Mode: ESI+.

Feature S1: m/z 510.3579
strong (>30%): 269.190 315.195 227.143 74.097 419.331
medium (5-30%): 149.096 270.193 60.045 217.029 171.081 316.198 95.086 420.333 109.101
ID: Tentative composition C32H48NO4+. This ion alone may not settle the call. (p = 0.79). Retention 546 s.
Peaks:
m/z 60.045 C2H6NO+
m/z 74.097 C4H12N+
m/z 95.086 C7H11+
m/z 109.101 C8H13+
m/z 149.096 C10H13O+
m/z 171.081 C12H11O+
m/z 227.143 C16H19O+
m/z 269.190 C19H25O+
m/z 315.195 C20H27O3+ (C12H21NO lost)
m/z 419.331 C30H43O+ (C2H5NO3 lost)

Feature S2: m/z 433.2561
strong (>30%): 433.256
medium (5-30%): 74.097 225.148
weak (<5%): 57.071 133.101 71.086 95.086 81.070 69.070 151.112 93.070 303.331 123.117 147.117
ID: By mass alone: 151.112 C10H15O+, 147.117 C11H15+, 133.101 C10H13+, 123.117 C9H15+, 95.086 C7H11+, 93.070 C7H9+, 81.070 C6H9+, 74.097 C4H12N+, 71.086 C5H11+, 69.070 C5H9+. Retention 556 s.

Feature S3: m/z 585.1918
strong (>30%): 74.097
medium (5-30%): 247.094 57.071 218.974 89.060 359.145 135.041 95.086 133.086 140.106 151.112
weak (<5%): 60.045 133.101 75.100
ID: By mass alone: 151.112 C10H15O+, 95.086 C7H11+, 89.060 C4H9O2+. Retention 560 s.

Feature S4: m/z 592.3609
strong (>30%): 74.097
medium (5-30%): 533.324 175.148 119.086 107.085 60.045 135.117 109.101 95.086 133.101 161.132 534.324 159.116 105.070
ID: By mass alone: 135.117 C10H15+, 133.101 C10H13+, 119.086 C9H11+, 109.101 C8H13+, 107.085 C8H11+, 105.070 C8H9+, 95.086 C7H11+, 74.097 C4H12N+, 60.045 C2H6NO+. Retention 543 s.

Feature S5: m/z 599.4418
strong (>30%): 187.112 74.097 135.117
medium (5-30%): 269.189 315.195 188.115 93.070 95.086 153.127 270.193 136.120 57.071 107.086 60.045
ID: By mass alone: 153.127 C10H17O+, 135.117 C10H15+, 107.086 C8H11+, 95.086 C7H11+, 93.070 C7H9+. Retention 546 s.

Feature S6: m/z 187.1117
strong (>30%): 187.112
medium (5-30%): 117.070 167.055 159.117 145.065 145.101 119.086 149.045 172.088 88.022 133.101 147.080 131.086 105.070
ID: Tentative composition C13H15O+. (p = 0.78). Retention 558 s.
Peaks:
m/z 105.070 C8H9+ (C5H6O lost)
m/z 117.070 C9H9+ (C4H6O lost)
m/z 119.086 C9H11+ (C4H4O lost)
m/z 131.086 C10H11+ (C3H4O lost)
m/z 133.101 C10H13+ (C3H2O lost)
m/z 145.065 C10H9O+ (C3H6 lost)
m/z 145.101 C11H13+ (C2H2O lost)
m/z 147.080 C10H11O+ (C3H4 lost)
m/z 159.117 C12H15+ (CO lost)
m/z 172.088 C12H12O+•
m/z 187.112 precursor

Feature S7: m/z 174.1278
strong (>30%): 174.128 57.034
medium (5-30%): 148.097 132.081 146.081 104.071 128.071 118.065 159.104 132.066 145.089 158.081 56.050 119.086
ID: Tentative composition C12H16N+. Retention 542 s.

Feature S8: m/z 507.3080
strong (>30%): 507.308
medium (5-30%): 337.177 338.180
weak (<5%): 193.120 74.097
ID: Tentative composition C30H44NaO5+. (p = 0.60). Retention 557 s.
Peaks:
m/z 193.120 C10H18NaO2+
m/z 337.177 C20H26NaO3+ (C10H18O2 lost)
m/z 507.308 precursor

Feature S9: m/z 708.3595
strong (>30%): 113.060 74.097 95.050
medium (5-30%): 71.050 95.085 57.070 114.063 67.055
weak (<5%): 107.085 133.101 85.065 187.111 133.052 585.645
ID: By mass alone: 113.060 C6H9O2+, 95.085 C7H11+, 95.050 C6H7O+. Retention 563 s.

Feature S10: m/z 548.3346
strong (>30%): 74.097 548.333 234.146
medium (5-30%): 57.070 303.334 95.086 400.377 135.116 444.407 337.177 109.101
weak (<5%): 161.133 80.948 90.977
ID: By mass alone: 109.101 C8H13+, 95.086 C7H11+, 74.097 C4H12N+. Tentative formulas, best first: C27H51NO8P+ (51% of fragment height). Retention 547 s.

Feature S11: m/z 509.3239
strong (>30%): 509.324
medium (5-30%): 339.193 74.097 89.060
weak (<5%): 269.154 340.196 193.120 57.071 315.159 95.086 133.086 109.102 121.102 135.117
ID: Tentative composition C30H46NaO5+. Possibly formed in the source. (p = 0.61). Retention 554 s.
Peaks:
m/z 57.071 C4H9+
m/z 95.086 C7H11+
m/z 109.102 C8H13+
m/z 121.102 C9H13+
m/z 135.117 C10H15+
m/z 193.120 C10H18NaO2+
m/z 269.154 C18H21O2+
m/z 315.159 C19H23O4+ (C11H23NaO lost)
m/z 339.193 C20H28NaO3+ (C10H18O2 lost)
m/z 509.324 precursor

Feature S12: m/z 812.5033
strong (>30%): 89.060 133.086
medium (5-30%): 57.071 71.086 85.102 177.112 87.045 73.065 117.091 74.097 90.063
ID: [M+NH4]+ of C36H74O16S; a weak lead is CCCCCCCCCCCCOCCOCCOCCOCCOCCOCCOCCOCCOCCOCCOCCOCCOS(=O)(=O)O or something close to it. (p = 0.53). Retention 555 s.
Chance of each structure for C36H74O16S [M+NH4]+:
0.53 CCCCCCCCCCCCOCCOCCOCCOCCOCCOCCOCCOCCOCCOCCOCCOCCOS(=O)(=O)O
0.47 other
Peaks:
m/z 57.071 C4H9+
m/z 71.086 C5H11+
m/z 73.065 C4H9O+
m/z 85.102 C6H13+
m/z 87.045 C4H7O2+
m/z 89.060 C4H9O2+
m/z 117.091 C6H13O2+
m/z 133.086 C6H13O3+
m/z 177.112 C8H17O4+

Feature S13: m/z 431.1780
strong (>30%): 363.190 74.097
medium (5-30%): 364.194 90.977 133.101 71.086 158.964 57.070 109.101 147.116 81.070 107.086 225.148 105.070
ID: By mass alone: 133.101 C10H13+, 109.101 C8H13+, 107.086 C8H11+, 105.070 C8H9+, 81.070 C6H9+, 74.097 C4H12N+, 71.086 C5H11+. Tentative formulas, best first: C26H27N2O2S+ (77% of fragment height). Retention 560 s.

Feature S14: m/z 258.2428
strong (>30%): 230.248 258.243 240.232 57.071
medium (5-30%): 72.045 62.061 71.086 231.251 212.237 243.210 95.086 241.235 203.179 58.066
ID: C15H32NO2+; most likely C15H31NO2 as [M+H]+. No structure assigned. (p = 0.90). Retention 544 s.
Chance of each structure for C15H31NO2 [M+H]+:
0.20 CCCCCCCCCCCCN(C=O)CCO (in silico)
0.80 other
Peaks:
m/z 57.071 C4H9+
m/z 58.066 C3H8N+
m/z 62.061 C2H8NO+ (C13H24O lost)
m/z 71.086 C5H11+ (C10H21NO2 lost)
m/z 72.045 C3H6NO+ (C12H26O lost)
m/z 95.086 C7H11+ (C8H21NO2 lost)
m/z 212.237 C14H30N+ (CH2O2 lost)
m/z 230.248 C14H32NO+ (CO lost)
m/z 240.232 C15H30NO+ (H2O lost)
m/z 258.243 precursor

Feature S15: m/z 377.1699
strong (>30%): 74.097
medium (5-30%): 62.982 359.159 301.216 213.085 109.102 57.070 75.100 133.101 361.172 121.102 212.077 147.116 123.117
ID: Neutral losses: H2O to 359.159. By mass alone: 133.101 C10H13+, 123.117 C9H15+. Retention 544 s.

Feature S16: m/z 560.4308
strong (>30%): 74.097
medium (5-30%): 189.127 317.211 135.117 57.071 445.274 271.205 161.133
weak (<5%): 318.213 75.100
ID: Tentative composition C34H58NO5+. (p = 0.51). Retention 554 s.
Peaks:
m/z 57.071 C4H9+
m/z 74.097 C4H12N+
m/z 135.117 C10H15+
m/z 161.133 C12H17+
m/z 189.127 C13H17O+
m/z 271.205 C19H27O+
m/z 317.211 C20H29O3+

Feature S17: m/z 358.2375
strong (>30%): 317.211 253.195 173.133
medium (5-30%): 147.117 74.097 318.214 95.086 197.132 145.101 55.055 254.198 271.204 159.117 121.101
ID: Tentative composition C22H32NO3+. A better scan would help confirm this. (p = 0.84). Retention 553 s.
Peaks:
m/z 55.055 C4H7+
m/z 74.097 C4H12N+
m/z 95.086 C7H11+
m/z 121.101 C9H13+
m/z 145.101 C11H13+
m/z 147.117 C11H15+
m/z 159.117 C12H15+ (C10H17NO3 lost)
m/z 173.133 C13H17+ (C9H15NO3 lost)
m/z 197.132 C15H17+ (C7H15NO3 lost)
m/z 253.195 C19H25+ (C3H7NO3 lost)
m/z 317.211 C20H29O3+ (C2H3N lost)

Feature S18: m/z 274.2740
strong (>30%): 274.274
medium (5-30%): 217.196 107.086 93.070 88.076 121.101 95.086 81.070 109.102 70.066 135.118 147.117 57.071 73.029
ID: Composition C16H36NO2+; not identified further. (p = 1.00). Retention 564 s.
Peaks:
m/z 57.071 C4H9+
m/z 73.029 C3H5O2+
m/z 81.070 C6H9+ (C10H27NO2 lost)
m/z 93.070 C7H9+ (C9H27NO2 lost)
m/z 95.086 C7H11+ (C9H25NO2 lost)
m/z 107.086 C8H11+ (C8H25NO2 lost)
m/z 109.102 C8H13+ (C8H23NO2 lost)
m/z 121.101 C9H13+ (C7H23NO2 lost)
m/z 135.118 C10H15+ (C6H21NO2 lost)
m/z 274.274 precursor

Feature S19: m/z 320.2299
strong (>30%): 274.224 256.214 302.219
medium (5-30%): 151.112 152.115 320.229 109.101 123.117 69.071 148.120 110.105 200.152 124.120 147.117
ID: Composition C20H31O3+; not identified further. What was isolated is the M+1 isotope of that ion. Retention 559 s.

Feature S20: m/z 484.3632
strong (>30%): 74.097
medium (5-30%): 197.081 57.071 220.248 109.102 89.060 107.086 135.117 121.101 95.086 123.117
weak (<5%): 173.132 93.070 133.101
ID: Tentative composition C27H50NO6+. (p = 0.59). Retention 549 s.
Peaks:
m/z 57.071 C4H9+
m/z 74.097 C4H12N+
m/z 93.070 C7H9+
m/z 95.086 C7H11+
m/z 107.086 C8H11+
m/z 109.102 C8H13+
m/z 121.101 C9H13+
m/z 123.117 C9H15+
m/z 133.101 C10H13+
m/z 135.117 C10H15+
m/z 173.132 C13H17+
m/z 197.081 C10H13O4+

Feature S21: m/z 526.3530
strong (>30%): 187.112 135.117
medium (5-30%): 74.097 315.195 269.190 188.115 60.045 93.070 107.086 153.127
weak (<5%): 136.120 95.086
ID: Tentative composition C32H48NO5+. This ion alone may not settle the call. (p = 0.66). Retention 546 s.
Peaks:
m/z 60.045 C2H6NO+
m/z 74.097 C4H12N+
m/z 93.070 C7H9+
m/z 95.086 C7H11+
m/z 107.086 C8H11+
m/z 135.117 C10H15+
m/z 153.127 C10H17O+
m/z 187.112 C13H15O+
m/z 269.190 C19H25O+
m/z 315.195 C20H27O3+

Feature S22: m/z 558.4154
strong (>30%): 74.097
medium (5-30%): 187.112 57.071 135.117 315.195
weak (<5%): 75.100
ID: Tentative composition C34H56NO5+. (p = 0.51). Retention 557 s.
Peaks:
m/z 57.071 C4H9+
m/z 74.097 C4H12N+
m/z 135.117 C10H15+
m/z 187.112 C13H15O+
m/z 315.195 C20H27O3+

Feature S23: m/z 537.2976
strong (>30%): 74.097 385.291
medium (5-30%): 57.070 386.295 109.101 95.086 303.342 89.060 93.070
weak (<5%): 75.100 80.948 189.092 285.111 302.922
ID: Tentative composition C31H46KO5+. This ion alone may not settle the call. Some main peaks are unassigned, so the spectrum may be mixed. Retention 548 s.

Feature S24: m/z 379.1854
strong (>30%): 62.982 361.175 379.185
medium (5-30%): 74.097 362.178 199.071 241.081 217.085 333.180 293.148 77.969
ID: Neutral losses: H2O to 361.175. By mass alone: 74.097 C4H12N+. Retention 557 s.

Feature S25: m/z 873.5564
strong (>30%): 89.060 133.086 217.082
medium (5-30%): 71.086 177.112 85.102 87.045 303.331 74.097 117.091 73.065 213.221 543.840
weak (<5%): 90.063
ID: By mass alone: 133.086 C6H13O3+, 117.091 C6H13O2+, 89.060 C4H9O2+, 87.045 C4H7O2+, 85.102 C6H13+, 73.065 C4H9O+. Often a marker: 133.086 (polyethylene glycol unit), 89.060 (polyethylene glycol unit); isomers are possible. Retention 554 s.

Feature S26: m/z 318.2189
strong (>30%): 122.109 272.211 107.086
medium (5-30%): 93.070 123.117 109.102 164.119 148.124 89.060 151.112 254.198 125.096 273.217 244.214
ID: By mass alone: 151.112 C10H15O+, 125.096 C8H13O+, 109.102 C8H13+, 107.086 C8H11+, 93.070 C7H9+, 89.060 C4H9O2+. Retention 545 s.

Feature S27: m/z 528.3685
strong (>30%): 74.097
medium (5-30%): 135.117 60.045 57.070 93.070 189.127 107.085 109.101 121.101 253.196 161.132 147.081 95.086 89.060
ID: Tentative composition C32H50NO5+. (p = 0.64). Retention 542 s.
Peaks:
m/z 57.070 C4H9+
m/z 60.045 C2H6NO+
m/z 74.097 C4H12N+
m/z 93.070 C7H9+
m/z 95.086 C7H11+
m/z 107.085 C8H11+
m/z 109.101 C8H13+
m/z 121.101 C9H13+
m/z 135.117 C10H15+
m/z 147.081 C10H11O+
m/z 161.132 C12H17+
m/z 189.127 C13H17O+
m/z 253.196 C19H25+

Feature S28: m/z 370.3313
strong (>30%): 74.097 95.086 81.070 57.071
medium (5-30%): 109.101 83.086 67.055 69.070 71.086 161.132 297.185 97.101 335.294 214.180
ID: C22H44NO3+; most likely C22H43NO3 as [M+H]+. No structure assigned. (p = 0.77). Retention 561 s.
Peaks:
m/z 57.071 C4H9+
m/z 67.055 C5H7+
m/z 69.070 C5H9+
m/z 71.086 C5H11+
m/z 74.097 C4H12N+
m/z 81.070 C6H9+
m/z 83.086 C6H11+
m/z 95.086 C7H11+
m/z 97.101 C7H13+
m/z 109.101 C8H13+
m/z 161.132 C12H17+
m/z 214.180 C12H24NO2+ (C10H20O lost)
m/z 335.294 C22H39O2+ (H2O + NH3 lost)

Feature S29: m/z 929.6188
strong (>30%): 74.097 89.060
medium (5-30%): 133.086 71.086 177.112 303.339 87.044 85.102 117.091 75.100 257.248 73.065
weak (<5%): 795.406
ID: By mass alone: 133.086 C6H13O3+, 117.091 C6H13O2+, 89.060 C4H9O2+, 87.044 C4H7O2+, 73.065 C4H9O+. Often a marker: 133.086 (polyethylene glycol unit), 89.060 (polyethylene glycol unit); isomers are possible. Retention 554 s.

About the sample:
Source given for the study: environmental samples
MS platform: Q Exactive HF
Study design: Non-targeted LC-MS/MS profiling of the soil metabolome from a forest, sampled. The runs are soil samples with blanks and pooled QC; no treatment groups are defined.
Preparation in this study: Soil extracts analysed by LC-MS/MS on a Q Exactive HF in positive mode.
Sample metadata: method: positive mode LC-MS/MS, Q Exactive HF; setting: forest; material: forest soil
Study: Tuebingen Forest Soil Meta-Metabolome
Repository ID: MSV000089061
